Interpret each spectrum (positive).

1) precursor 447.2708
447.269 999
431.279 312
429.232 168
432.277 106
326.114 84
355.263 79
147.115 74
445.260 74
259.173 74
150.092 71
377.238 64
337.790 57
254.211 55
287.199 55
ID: Fragments: 355.263 C24H35O2+, 287.199 C19H27O2+. Ion formula probably C24H40NaO6+. It comes off at 281 s.

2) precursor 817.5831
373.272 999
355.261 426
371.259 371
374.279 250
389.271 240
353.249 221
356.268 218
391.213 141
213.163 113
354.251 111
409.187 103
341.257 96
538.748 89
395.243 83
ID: Ion formula probably C48H81O10+. It comes off at 282 s.

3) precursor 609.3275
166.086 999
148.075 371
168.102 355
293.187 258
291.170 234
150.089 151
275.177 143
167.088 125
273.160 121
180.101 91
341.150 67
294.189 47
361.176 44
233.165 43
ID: Likely formula C33H44N4O7 ([M+H]+, ion C33H45N4O7+). It comes off at 285 s.
Ranked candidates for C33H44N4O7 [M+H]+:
CCC1=C(C)C(Cc2[nH]c(Cc3[nH]c(CC4NC(=O)C(C)=C4CCO)c(C)c3CCC(=O)O)c(CCC(=O)O)c2C)NC1=O (0.10)
something else (0.90)

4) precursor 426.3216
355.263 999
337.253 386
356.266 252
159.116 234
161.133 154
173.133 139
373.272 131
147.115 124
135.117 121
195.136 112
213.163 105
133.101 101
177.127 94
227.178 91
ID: Likely Muricholic acid, CC(CCC(=O)O)C1CCC2C3C(O)C(O)C4CC(O)CCC4(C)C3CCC12C (C24H40O5, [M+NH4]+). It comes off at 291 s.
Ranked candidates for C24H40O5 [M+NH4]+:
Muricholic acid, CC(CCC(=O)O)C1CCC2C3C(O)C(O)C4CC(O)CCC4(C)C3CCC12C (0.71)
CC(CCC(=O)O)C1CCC2C3C(O)CC4CC(O)CCC4(C)C3C(O)CC12C (0.05)
something else (0.24)

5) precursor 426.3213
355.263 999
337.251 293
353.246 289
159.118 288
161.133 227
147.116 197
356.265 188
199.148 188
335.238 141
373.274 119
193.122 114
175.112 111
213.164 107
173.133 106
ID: Tentatively Muricholic acid, CC(CCC(=O)O)C1CCC2C3C(O)C(O)C4CC(O)CCC4(C)C3CCC12C (C24H40O5, [M+NH4]+). Likely class: Steroids and steroid derivatives. It comes off at 293 s.
Ranked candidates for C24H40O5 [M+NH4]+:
Muricholic acid, CC(CCC(=O)O)C1CCC2C3C(O)C(O)C4CC(O)CCC4(C)C3CCC12C (0.69)
CC(CCC(=O)O)C1CCC2C3C(O)CC4CC(O)CCC4(C)C3C(O)CC12C (0.05)
something else (0.26)

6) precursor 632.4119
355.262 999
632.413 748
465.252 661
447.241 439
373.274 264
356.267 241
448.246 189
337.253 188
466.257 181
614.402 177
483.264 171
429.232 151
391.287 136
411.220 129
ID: Losses from the precursor: H2O to 614.402. No confident formula. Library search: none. It comes off at 302 s.

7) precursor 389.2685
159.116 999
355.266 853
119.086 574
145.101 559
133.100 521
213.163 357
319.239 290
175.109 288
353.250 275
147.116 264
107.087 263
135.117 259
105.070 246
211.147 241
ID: Likely formula C24H36O4 ([M+H]+, ion C24H37O4+). Likely class: Steroids and steroid derivatives. It comes off at 306 s.

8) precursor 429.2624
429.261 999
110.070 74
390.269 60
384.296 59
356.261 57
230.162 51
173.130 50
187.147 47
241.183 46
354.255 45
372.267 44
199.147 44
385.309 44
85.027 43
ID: Ion formula probably C26H37O5+. This scan alone may not settle the call. It comes off at 309 s.

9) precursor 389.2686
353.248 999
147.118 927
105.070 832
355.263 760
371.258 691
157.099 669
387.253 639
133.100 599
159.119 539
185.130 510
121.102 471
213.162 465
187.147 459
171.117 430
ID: Losses from the precursor: H2O to 371.258, 2 H2O to 353.248. By mass alone: 171.117 C13H15+, 133.100 C10H13+, 105.070 C8H9+. No confident formula. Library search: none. It comes off at 311 s.

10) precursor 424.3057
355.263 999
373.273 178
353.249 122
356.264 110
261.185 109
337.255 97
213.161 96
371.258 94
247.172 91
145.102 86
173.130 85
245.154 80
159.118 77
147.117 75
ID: Composition C24H42NO5+; not identified further. This scan alone may not settle the call. It comes off at 312 s.

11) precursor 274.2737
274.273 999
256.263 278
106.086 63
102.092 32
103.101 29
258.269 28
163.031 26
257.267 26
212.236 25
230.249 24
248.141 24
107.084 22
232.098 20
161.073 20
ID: Losses from the precursor: H2O to 256.263. Main product ions: 256.263 C16H34NO+, 106.086 C4H12NO2+. Composition C16H36NO2+; not identified further. It comes off at 312 s.
Ranked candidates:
Palmitic acid, CCCCCCCCCCCCCCCC(=O)O as [M+NH4]+ (0.26)
Lauryldiethanolamine, CCCCCCCCCCCCN(CCO)CCO as [M+H]+ (0.05)
something else (0.69)

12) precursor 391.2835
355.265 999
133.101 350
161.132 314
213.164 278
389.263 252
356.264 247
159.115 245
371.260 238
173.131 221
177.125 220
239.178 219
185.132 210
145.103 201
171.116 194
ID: Composition C24H39O4+; not identified further. This scan alone may not settle the call. It comes off at 313 s.

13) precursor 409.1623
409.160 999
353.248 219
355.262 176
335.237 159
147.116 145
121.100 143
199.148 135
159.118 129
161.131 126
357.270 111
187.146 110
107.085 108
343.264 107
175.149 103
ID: Ion formula probably C22H26NaO6+. This scan alone may not settle the call. It comes off at 317 s.

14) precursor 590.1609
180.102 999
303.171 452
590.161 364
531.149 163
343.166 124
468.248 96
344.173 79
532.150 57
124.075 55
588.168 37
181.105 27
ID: Candidate ion formulas, none certain: C26H28N3O13+ 0.25. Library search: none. It comes off at 319 s.

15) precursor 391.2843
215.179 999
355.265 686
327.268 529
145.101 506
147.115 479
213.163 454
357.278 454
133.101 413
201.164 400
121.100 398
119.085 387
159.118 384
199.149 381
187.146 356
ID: Losses from the precursor: CH2O2 + H2O to 327.268. Likely formula C24H38O4 ([M+H]+, ion C24H39O4+). It comes off at 326 s.
Ranked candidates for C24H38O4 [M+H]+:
3alpha,12beta-Dihydroxy-5beta-chol-9(11)-en-24-oic Acid, CC(CCC(=O)O)C1CCC2C3CCC4CC(O)CCC4(C)C3=CC(O)C12C (0.30)
7beta-Hydroxy-12-oxo-5beta-cholan-24-oic Acid, CC(CCC(=O)O)C1CCC2C3C(O)CC4CCCCC4(C)C3CC(=O)C12C (0.08)
3a,7k-chenodeoxy-cholic-acid, CC(CCC(=O)O)C1CCC2C3C(=O)CC4CC(O)CCC4(C)C3CCC12C (0.05)
CC(CC(O)C(=O)O)C1CCC2C3CCC4CCCCC4(C)C3CC(=O)C12C (0.04)
something else (0.53)

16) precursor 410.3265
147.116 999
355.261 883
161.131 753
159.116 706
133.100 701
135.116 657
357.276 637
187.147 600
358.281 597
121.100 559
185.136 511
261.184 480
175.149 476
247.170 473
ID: Main product ions: 187.147 C14H19+, 175.149 C13H19+, 159.116 C12H15+, 147.116 C11H15+, 135.116 C10H15+, 121.100 C9H13+. Composition C24H44NO4+; not identified further. It comes off at 327 s.

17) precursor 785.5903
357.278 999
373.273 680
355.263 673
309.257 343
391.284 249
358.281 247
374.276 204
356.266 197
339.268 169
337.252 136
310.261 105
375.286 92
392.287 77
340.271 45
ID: Fragment formulas: 373.273 C24H37O3+, 357.278 C24H37O2+, 355.263 C24H35O2+, 309.257 C23H33+. Ion formula probably C48H81O8+. It comes off at 338 s.

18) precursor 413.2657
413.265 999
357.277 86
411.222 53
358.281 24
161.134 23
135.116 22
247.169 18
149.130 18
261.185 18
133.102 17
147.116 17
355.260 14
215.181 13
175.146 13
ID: Likely formula C24H38O4 ([M+Na]+, ion C24H38NaO4+). It comes off at 339 s.
Ranked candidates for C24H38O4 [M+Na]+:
12-Ketolithocholic acid, CC(CCC(=O)O)C1CCC2C3CCC4CC(O)CCC4(C)C3CC(=O)C12C (0.28)
Apocholic acid, CC(CCC(=O)O)C1CCC2=C3CCC4CC(O)CCC4(C)C3CC(O)C21C (0.13)
3beta,12alpha-Dihydroxychol-5-en-24-oic Acid, CC(CCC(=O)O)C1CCC2C3CC=C4CC(O)CCC4(C)C3CC(O)C12C (0.05)
something else (0.54)

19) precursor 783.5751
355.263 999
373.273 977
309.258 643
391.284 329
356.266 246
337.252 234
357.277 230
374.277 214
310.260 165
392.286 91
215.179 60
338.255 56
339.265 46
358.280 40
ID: Ion formula probably C48H79O8+. This spectrum alone may not be enough to confirm it. It comes off at 340 s.
Ranked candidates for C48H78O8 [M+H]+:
CC(CCC(=O)O)C1CCC2C3C(O)CC4CC(OC(=O)CCC(C)C5CCC6C7C(O)CC8CC(O)CCC8(C)C7CC(O)C56C)CCC4(C)C3CCC12C (0.20)
CC(CCC(=O)OC1CCC2(C)C(C1)CC(O)C1C2CC(O)C2(C)C(C(C)CCC(=O)O)CCC12)C1CCC2C3CCC4CC(O)CCC4(C)C3CC(O)C12C (0.05)
CC(CCC(=O)OC1CCC2(C)C(C1)CC(O)C1C2CC(O)C2(C)C(C(C)CCC(=O)O)CCC12)C1CCC2C3C(O)CC4CC(O)CCC4(C)C3CCC12C (0.04)
something else (0.71)

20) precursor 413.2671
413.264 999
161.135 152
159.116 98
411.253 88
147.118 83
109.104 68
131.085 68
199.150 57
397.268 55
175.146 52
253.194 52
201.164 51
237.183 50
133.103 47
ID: Ion formula probably C24H38NaO4+. This scan alone may not settle the call. It comes off at 341 s.

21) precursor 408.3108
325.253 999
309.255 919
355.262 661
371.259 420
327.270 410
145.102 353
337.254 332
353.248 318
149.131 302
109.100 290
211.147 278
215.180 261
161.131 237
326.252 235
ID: Composition C24H42NO4+; not identified further. This scan alone may not settle the call. It comes off at 342 s.

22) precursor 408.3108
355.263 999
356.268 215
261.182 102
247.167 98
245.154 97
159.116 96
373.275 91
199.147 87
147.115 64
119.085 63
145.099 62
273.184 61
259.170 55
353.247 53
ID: Likely formula C24H38O4 ([M+NH4]+, ion C24H42NO4+). This scan alone may not settle the call. It comes off at 346 s.
Ranked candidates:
7alpha-hydroxy-3-oxo-5beta-cholan-24-oate, CC(CCC(=O)O)C1CCC2C3C(O)CC4CC(=O)CCC4(C)C3CCC12C as [M+NH4]+ (0.25)
3a,7k-chenodeoxy-cholic-acid, CC(CCC(=O)O)C1CCC2C3C(=O)CC4CC(O)CCC4(C)C3CCC12C as [M+NH4]+ (0.11)
12alpha-hydroxy-3-oxo-5beta-cholan-24-oate, CC(CCC(=O)O)C1CCC2C3CCC4CC(=O)CCC4(C)C3CC(O)C12C as [M+NH4]+ (0.09)
CC(CCC(=O)O)C1CCC2C3C(O)CC4CC(N)CCC4(C)C3CC(O)C12C as [M+H]+ (0.05)
12-Ketolithocholic acid, CC(CCC(=O)O)C1CCC2C3CCC4CC(O)CCC4(C)C3CC(=O)C12C as [M+NH4]+ (0.03)
something else (0.47)

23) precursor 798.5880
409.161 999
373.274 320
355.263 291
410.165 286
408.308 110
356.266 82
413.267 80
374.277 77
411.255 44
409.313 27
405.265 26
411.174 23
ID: Ion formula probably C48H80NO8+. Another ion of the same compound would help confirm this. It comes off at 347 s.

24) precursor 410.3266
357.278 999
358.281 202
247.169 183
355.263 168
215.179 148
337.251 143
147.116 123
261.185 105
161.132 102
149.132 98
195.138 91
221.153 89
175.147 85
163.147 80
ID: [M+NH4]+ of C24H40O4; probably ChenoDeoxyCholic acid, CC(CCC(=O)O)C1CCC2C3C(O)CC4CC(O)CCC4(C)C3CCC12C or a near isomer. Likely class: Steroids and steroid derivatives. It comes off at 359 s.
Ranked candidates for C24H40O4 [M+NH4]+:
Deoxycholic acid, CC(CCC(=O)O)C1CCC2C3CCC4CC(O)CCC4(C)C3CC(O)C12C (0.30)
ChenoDeoxyCholic acid, CC(CCC(=O)O)C1CCC2C3C(O)CC4CC(O)CCC4(C)C3CCC12C (0.09)
Hyodeoxycholic acid, CC(CCC(=O)O)C1CCC2C3CC(O)C4CC(O)CCC4(C)C3CCC12C (0.09)
CC(CCC(=O)O)C1CCC2C3CCC4CC(O)CCC4(C)C3C(O)CC12C (0.05)
something else (0.47)

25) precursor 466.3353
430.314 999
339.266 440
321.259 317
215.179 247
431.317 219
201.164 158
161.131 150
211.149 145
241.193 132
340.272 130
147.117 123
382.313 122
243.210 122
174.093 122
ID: Losses from the precursor: 2 H2O to 430.314. Peaks explained: 430.314 C27H44NOS+, 339.266 C24H35O+, 215.179 C16H23+, 201.164 C15H21+. Tentatively CSCCNC(=O)CCC(C)C1CCC2C3CCC4CC(O)CCC4(C)C3CC(O)C12C (C27H47NO3S, [M+H]+). It comes off at 370 s.
Ranked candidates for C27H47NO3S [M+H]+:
CSCCNC(=O)CCC(C)C1CCC2C3CCC4CC(O)CCC4(C)C3CC(O)C12C (0.53)
CSCCNC(=O)CCC(C)C1CCC2C3C(O)CC4CC(O)CCC4(C)C3CCC12C (0.06)
something else (0.41)

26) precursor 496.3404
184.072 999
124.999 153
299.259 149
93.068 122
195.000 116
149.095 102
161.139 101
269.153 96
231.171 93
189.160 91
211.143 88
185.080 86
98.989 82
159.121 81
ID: Ion formula probably C24H51NO7P+. It comes off at 389 s.

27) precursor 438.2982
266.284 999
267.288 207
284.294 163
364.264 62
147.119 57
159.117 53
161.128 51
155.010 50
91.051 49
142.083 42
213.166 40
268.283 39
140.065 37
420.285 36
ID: Probably LPE O-16:1, C21H44NO6P, as [M+H]+. This scan alone may not settle the call. It comes off at 398 s.

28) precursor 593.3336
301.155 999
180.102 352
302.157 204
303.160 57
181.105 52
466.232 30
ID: Composition C33H45N4O6+; not identified further. It comes off at 398 s.

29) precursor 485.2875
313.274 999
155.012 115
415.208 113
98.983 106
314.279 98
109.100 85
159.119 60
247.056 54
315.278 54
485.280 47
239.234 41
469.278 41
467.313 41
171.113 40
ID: Probably LPG 16:0, C22H45O9P, as [M+H]+. It comes off at 413 s.

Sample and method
Species: Mus musculus
Mass spectrometer: impact
Material: caecum tissue
Health: healthy
Extract: methanol-water (1:1)
Method: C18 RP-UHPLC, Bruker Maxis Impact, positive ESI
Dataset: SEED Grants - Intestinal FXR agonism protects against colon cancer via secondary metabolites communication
